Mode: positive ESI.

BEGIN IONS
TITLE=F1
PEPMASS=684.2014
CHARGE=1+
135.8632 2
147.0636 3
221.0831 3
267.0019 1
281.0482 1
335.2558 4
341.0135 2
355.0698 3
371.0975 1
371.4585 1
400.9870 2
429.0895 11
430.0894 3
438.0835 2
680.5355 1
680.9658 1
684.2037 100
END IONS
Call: Likely siloxane background ion. This scan alone may not settle the call. Estimated probability 0.93. Retention time: 7.0 min.

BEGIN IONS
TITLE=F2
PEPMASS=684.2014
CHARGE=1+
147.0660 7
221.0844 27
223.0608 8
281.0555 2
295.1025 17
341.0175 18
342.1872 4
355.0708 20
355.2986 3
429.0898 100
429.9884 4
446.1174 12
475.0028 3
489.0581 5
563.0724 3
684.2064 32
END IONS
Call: Likely siloxane background ion. Estimated probability 0.95. Retention time: 7.0 min.

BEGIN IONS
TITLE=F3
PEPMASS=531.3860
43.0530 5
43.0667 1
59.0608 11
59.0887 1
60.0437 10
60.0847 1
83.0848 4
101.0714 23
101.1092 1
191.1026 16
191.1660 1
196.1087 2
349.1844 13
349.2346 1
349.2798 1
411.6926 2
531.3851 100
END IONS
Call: Best ion formula, uncertain: C27H56NaO8+. Another ion of the same compound would help confirm this. Retention time: 7.0 min.

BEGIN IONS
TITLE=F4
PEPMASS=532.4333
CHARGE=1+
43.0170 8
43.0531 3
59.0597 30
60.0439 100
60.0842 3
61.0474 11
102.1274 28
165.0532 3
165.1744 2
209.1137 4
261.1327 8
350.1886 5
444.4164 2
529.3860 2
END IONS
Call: Low-mass fragments fit 102.1274 C6H16N+, 60.0439 C2H6NO+, 59.0597 C2H7N2+, 43.0170 C2H3O+. Retention time: 7.0 min.

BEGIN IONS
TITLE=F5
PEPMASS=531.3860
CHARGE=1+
55.0546 12 C4H7+
60.0433 3
67.0539 12 C5H7+
67.0846 1
146.0615 13
146.1051 1
158.8799 1
162.0553 8
191.1039 7
191.1315 1
349.1801 3 C14H30NaO8+
527.9590 1
529.0043 2
531.3856 100 C27H56NaO8+ precursor
END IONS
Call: Ion C27H56NaO8+, likely [M+Na]+ of C27H56O8; structure open. Another ion of the same compound would help confirm this. Estimated probability 0.75. Retention time: 7.1 min.

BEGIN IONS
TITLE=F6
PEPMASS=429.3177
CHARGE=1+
41.0378 44 C3H5+
41.0519 8
41.0674 2
43.0175 39 C2H3O+
43.0542 47 C3H7+
71.0848 26 C5H11+
145.0998 31 C11H13+
243.3079 4
368.8901 6
429.3144 100 C22H46NaO6+ precursor
END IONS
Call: Best ion formula, uncertain: C22H46NaO6+. This scan alone may not settle the call. Estimated probability 0.72. Retention time: 7.1 min.

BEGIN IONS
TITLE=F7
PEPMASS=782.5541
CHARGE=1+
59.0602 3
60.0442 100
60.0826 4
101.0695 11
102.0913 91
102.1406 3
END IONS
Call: Low-mass fragments fit 101.0695 C4H9N2O+, 60.0442 C2H6NO+. Retention time: 7.1 min.

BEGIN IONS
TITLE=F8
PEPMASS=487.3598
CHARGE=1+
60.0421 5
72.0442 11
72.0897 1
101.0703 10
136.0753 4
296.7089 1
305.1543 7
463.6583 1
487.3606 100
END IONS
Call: Best ion formula, uncertain: C25H52NaO7+. This scan alone may not settle the call. Retention time: 7.2 min.

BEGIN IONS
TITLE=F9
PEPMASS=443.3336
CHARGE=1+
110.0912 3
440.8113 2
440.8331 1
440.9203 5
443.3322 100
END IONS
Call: Best ion formula, uncertain: C23H48NaO6+. This scan alone may not settle the call. Retention time: 7.2 min.

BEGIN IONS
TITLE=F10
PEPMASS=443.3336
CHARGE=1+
45.0329 48 C2H5O+
45.0576 5
443.3335 100 C23H48NaO6+ precursor
END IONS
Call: Best ion formula, uncertain: C23H48NaO6+. This scan alone may not settle the call. Estimated probability 0.70. Retention time: 7.2 min.
Candidates for C23H48O6 [M+Na]+, with the chance of each: 2-[2-[2-[2-(2-tridecoxyethoxy)ethoxy]ethoxy]ethoxy]ethanol, CCCCCCCCCCCCCOCCOCCOCCOCCOCCO: 24%; not listed: 76%

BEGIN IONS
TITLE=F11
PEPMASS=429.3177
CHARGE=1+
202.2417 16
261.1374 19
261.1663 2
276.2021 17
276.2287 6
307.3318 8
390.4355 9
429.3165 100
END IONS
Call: Best ion formula, uncertain: C22H46NaO6+. This scan alone may not settle the call. Retention time: 7.3 min.

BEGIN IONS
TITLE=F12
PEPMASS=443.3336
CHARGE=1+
45.0330 19 C2H5O+
45.0691 2 C3H9+
261.2747 5
440.7396 2
443.3325 100 C23H48NaO6+ precursor
END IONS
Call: Best ion formula, uncertain: C23H48NaO6+. This scan alone may not settle the call. Estimated probability 0.81. Retention time: 7.3 min.
Candidates for C23H48O6 [M+Na]+, with the chance of each: 2-[2-[2-[2-(2-tridecoxyethoxy)ethoxy]ethoxy]ethoxy]ethanol, CCCCCCCCCCCCCOCCOCCOCCOCCOCCO: 17%; CC(C)CCCCCCCCCCOCCOCCOCCOCCOCCO: 3%; not listed: 80%

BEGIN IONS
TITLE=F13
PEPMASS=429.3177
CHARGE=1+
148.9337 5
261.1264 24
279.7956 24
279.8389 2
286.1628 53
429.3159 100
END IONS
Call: Best ion formula, uncertain: C22H46NaO6+. This scan alone may not settle the call. Some main peaks are unassigned, so the spectrum may be mixed. Retention time: 7.3 min.

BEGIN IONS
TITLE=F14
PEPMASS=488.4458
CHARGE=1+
93.0678 12
95.0827 8
121.0635 38 C8H9O+
122.0667 10
133.0830 2
138.0908 71 C8H12NO+
138.1351 2
485.3290 4
486.2947 2
488.4459 100 C32H58NO2+ precursor
END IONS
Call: Ion formula C32H58NO2+; adduct and structure open. This scan alone may not settle the call. Estimated probability 0.93. Retention time: 7.4 min.
Candidates for C32H57NO2 [M+H]+, with the chance of each: N-Tetracosanoyltyramine, CCCCCCCCCCCCCCCCCCCCCCCC(=O)NCCc1ccc(O)cc1: 18%; not listed: 82%

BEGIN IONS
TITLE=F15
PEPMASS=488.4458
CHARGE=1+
45.0319 6
60.0442 19 C2H6NO+
66.9904 3
103.0547 8 C8H7+
121.0639 100 C8H9O+
121.0974 5
121.1209 4
138.0898 6 C8H12NO+
394.6712 3
END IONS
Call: [M+H]+ of C32H57NO2; a weak lead is N-Tetracosanoyltyramine, CCCCCCCCCCCCCCCCCCCCCCCC(=O)NCCc1ccc(O)cc1 or something close to it. Estimated probability 0.67. Retention time: 7.4 min.
Candidates for C32H57NO2 [M+H]+, with the chance of each: N-Tetracosanoyltyramine, CCCCCCCCCCCCCCCCCCCCCCCC(=O)NCCc1ccc(O)cc1: 35%; N-(4-hydroxyphenyl)hexacosanamide, CCCCCCCCCCCCCCCCCCCCCCCCCC(=O)Nc1ccc(O)cc1: 4%; not listed: 61%

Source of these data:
Organism or sample type: Thapsia garganica
Preparation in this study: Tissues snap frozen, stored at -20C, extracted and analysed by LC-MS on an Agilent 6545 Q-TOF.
Study: Thapsia Chemical Defense
MassIVE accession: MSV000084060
